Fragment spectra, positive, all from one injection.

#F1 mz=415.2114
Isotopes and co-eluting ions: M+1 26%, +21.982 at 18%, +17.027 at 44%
119.085 100 C9H11+
188.789 16
79.887 15
-> Tentative composition C24H31O6+. Estimated probability 0.89. Observed at 24.9 min. CE 30.
Structure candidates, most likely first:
  Schizandrin, COc1cc2c(c(OC)c1OC)-c1c(cc(OC)c(OC)c1OC)CC(C)(O)C(C)C2 as [M+H-H2O]+: 26%
  Dimethyldibenzylidene sorbitol, Cc1ccc(C2OC3COC(c4ccc(C)c(C)c4)OC3C(C(O)CO)O2)cc1C as [M+H]+: 5%
  CCc1ccc(C2OC3COC(c4ccc(CC)cc4)OC3C(C(O)CO)O2)cc1 as [M+H]+: 4%
  other: 65%

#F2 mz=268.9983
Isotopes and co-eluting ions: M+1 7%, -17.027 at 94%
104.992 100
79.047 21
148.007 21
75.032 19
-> Reads as salt cluster ion (C6H9O6Na4+). This scan alone may not settle the call. Estimated probability 0.95. Observed at 24.8 min. CE 30.

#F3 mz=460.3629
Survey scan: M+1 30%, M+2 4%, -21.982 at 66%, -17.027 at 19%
159.065 100 C7H11O4+
383.315 49 C23H43O4+ loss of C2H7NO2
119.086 36 C9H11+
383.138 16
362.221 16
251.183 15
267.296 14
258.911 14
-> Tentative composition C25H50NO6+. Observed at 24.9 min. CE 30.

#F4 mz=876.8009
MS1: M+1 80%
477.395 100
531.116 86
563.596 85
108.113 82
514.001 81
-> Tentative composition C55H106NO6+. Much of the strong signal is not assigned to this ion. Observed at 24.9 min. CE 30.

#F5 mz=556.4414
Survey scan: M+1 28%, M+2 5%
89.059 100 C4H9O2+
133.086 92 C6H13O3+
371.227 27 C16H35O9+ loss of C12H27N
177.113 21 C8H17O4+
238.236 11
68.922 10
173.979 10
288.855 10
238.789 10
-> Likely Octaethylene glycol monododecyl ether, CCCCCCCCCCCCOCCOCCOCCOCCOCCOCCOCCOCCO or a close isomer (C28H58O9, [M+NH4]+). Estimated probability 0.74. Observed at 24.9 min. CE 30.
Structure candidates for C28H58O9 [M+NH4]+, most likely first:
  Octaethylene glycol monododecyl ether, CCCCCCCCCCCCOCCOCCOCCOCCOCCOCCOCCOCCO: 74%
  other: 26%

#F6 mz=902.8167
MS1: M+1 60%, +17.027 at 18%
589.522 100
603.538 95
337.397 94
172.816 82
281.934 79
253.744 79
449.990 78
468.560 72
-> Tentative composition C57H108NO6+. Much of the strong signal is not assigned to this ion. Observed at 24.9 min. CE 30.

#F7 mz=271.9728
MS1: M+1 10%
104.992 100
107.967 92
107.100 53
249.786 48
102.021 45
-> Reads as salt cluster ion (C4H6NO7Na4+). This scan alone may not settle the call. Estimated probability 0.95. Observed at 24.9 min. CE 30.

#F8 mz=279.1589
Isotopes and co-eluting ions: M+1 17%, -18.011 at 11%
149.023 100 C8H5O3+ loss of C8H18O
57.070 4
167.034 3
191.070 3
71.085 2
209.081 2
107.967 2
59.049 2
207.065 1
150.026 1
-> Tentatively MEHP, CCCCC(CC)COC(=O)c1ccccc1C(=O)O (C16H22O4, [M+H]+). Likely class: Benzene and substituted derivatives. Estimated probability 0.66. Observed at 24.9 min. CE 30.
Structure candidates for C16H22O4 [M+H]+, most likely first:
  MEHP, CCCCC(CC)COC(=O)c1ccccc1C(=O)O: 66%
  Octyl hydrogen phthalate, CCCCCCCCOC(=O)c1ccccc1C(=O)O: 4%
  other: 30%

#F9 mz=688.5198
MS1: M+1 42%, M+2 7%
89.059 100 C4H9O2+
133.086 80 C6H13O3+
177.112 26 C8H17O4+
369.326 19
528.149 17
680.656 16
-> C34H74NO12+; most likely C34H70O12 as [M+NH4]+. No structure assigned. Likely class: Organooxygen compounds. Estimated probability 0.84. Observed at 24.8 min. CE 30.
Structure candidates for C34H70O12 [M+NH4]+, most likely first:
  CCCCCCCCCCCCOCCOCCOCCOCCOCCOCCOCCOCCOCCOCCOCCO: 36%
  CCCCCCCCCCC(C)OCCOCCOCCOCCOCCOCCOCCOCCOCCOCCOCCO (in silico): 4%
  other: 60%

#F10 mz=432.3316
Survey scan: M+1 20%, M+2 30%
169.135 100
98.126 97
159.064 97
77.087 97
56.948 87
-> Composition C23H46NO6+; not identified further. This scan alone may not settle the call. Much of the strong signal is not assigned to this ion. Observed at 24.9 min. CE 30.

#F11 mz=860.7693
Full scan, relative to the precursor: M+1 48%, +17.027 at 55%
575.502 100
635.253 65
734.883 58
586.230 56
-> C54H102NO6+; most likely C54H98O6 as [M+NH4]+. No structure assigned. Much of the strong signal is not assigned to this ion. Observed at 24.9 min. CE 30.

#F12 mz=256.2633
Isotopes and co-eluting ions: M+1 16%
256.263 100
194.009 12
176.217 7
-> Tentative composition C16H34NO+. Possibly formed in the source. Observed at 24.9 min. CE 30.

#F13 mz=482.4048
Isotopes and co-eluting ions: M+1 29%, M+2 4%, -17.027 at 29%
133.086 100
89.060 99
283.175 58 C12H27O7+ loss of C13H29N
177.112 30
239.149 7 C10H23O6+
195.122 7 C8H19O5+
88.112 5
59.049 3
102.127 3
284.177 3
151.096 2
107.070 2
107.967 2
149.117 2
87.044 2
221.138 2
59.060 2
90.063 2
71.085 1
134.089 1
85.101 1
57.070 1
283.205 1
283.233 1
-> C25H56NO7+; most likely C25H52O7 as [M+NH4]+. No structure assigned. Likely class: Organooxygen compounds. Estimated probability 0.89. Observed at 24.8 min. CE 30.
Structure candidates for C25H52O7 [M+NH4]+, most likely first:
  CCCCCCCCCCCCCOCCOCCOCCOCCOCCOCCO: 27%
  CCCCCCCCCCCC(C)OCCOCCOCCOCCOCCOCCO (in silico): 8%
  other: 65%

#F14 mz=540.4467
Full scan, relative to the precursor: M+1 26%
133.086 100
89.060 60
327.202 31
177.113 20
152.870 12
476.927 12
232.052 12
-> [M+NH4]+ of C28H58O8; a weak lead is CCCCCCCCCCCCCCOCCOCCOCCOCCOCCOCCOCCO or something close to it. Likely class: Organooxygen compounds. Estimated probability 0.59. Observed at 24.9 min. CE 30.
Structure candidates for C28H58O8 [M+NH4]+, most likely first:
  CCCCCCCCCCCCCCOCCOCCOCCOCCOCCOCCOCCO: 59%
  other: 41%

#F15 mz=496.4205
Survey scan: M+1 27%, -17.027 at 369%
89.060 100
133.086 60
283.175 51 C12H27O7+
177.112 29
229.082 18
276.117 16
417.011 16
99.064 15
281.724 14
-> C26H58NO7+; most likely C26H54O7 as [M+NH4]+. No structure assigned. Estimated probability 0.88. Observed at 24.9 min. CE 30.
Structure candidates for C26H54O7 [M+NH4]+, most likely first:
  3,6,9,12,15,18-Hexaoxadotriacontan-1-ol, CCCCCCCCCCCCCCOCCOCCOCCOCCOCCOCCO: 30%
  CCCCCCCCCCCCC(C)OCCOCCOCCOCCOCCOCCO (in silico): 7%
  other: 63%

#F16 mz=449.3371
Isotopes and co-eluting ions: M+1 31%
59.060 100 C2H7N2+
60.081 3
88.112 2
107.967 1
-> Tentative composition C26H45N2O4+. This scan alone may not settle the call. Estimated probability 0.87. Observed at 24.8 min. CE 30.

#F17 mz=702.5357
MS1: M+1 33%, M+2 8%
89.059 100 C4H9O2+
133.086 90 C6H13O3+
177.113 26 C8H17O4+
140.913 13
353.840 12
473.817 12
262.895 12
86.883 11
-> C35H76NO12+; most likely C35H72O12 as [M+NH4]+. No structure assigned. Likely class: Organooxygen compounds. Estimated probability 0.82. Observed at 24.9 min. CE 30.
Structure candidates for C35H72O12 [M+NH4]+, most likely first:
  CCCCCCCCCCCCCOCCOCCOCCOCCOCCOCCOCCOCCOCCOCCOCCO: 46%
  CC(C)CCCCCCCCCCOCCOCCOCCOCCOCCOCCOCCOCCOCCOCCOCCO: 4%
  other: 50%

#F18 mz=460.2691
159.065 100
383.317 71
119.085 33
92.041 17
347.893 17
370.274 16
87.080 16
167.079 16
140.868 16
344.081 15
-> Small ions: 159.065 C7H11O4+, 119.085 C9H11+, 87.080 C5H11O+. Formula: undetermined. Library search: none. The spectrum may be mixed. Observed at 24.9 min. CE 30.

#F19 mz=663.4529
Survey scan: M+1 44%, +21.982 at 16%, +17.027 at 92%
495.266 100 C30H40O4P+ loss of C12H24
551.327 52 C34H48O4P+ loss of C8H16
439.206 23
607.392 21
496.270 9
552.324 7
-> [M+H]+ of C42H63O4P, probably Tris(2,4-di-tert-butylphenyl)phosphate, CC(C)(C)c1ccc(OP(=O)(Oc2ccc(C(C)(C)C)cc2C(C)(C)C)Oc2ccc(C(C)(C)C)cc2C(C)(C)C)c(C(C)(C)C)c1. Likely class: Organic phosphoric acids and derivatives. Estimated probability 0.83. Observed at 24.8 min. CE 30.
Structure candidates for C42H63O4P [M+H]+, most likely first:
  Tris(2,4-di-tert-butylphenyl)phosphate, CC(C)(C)c1ccc(OP(=O)(Oc2ccc(C(C)(C)C)cc2C(C)(C)C)Oc2ccc(C(C)(C)C)cc2C(C)(C)C)c(C(C)(C)C)c1: 83%
  other: 17%

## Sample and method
Instrument: Thermo Orbitrap ID-X Tribrid
This injection: method: positive mode lipidomics, C18; run type: pooled QC; chromatography: Reversed phase; Thermo Accucore Vanquish C18+ UHPLC (100 x 2.1mm, 1.5um); material: Worms
Study: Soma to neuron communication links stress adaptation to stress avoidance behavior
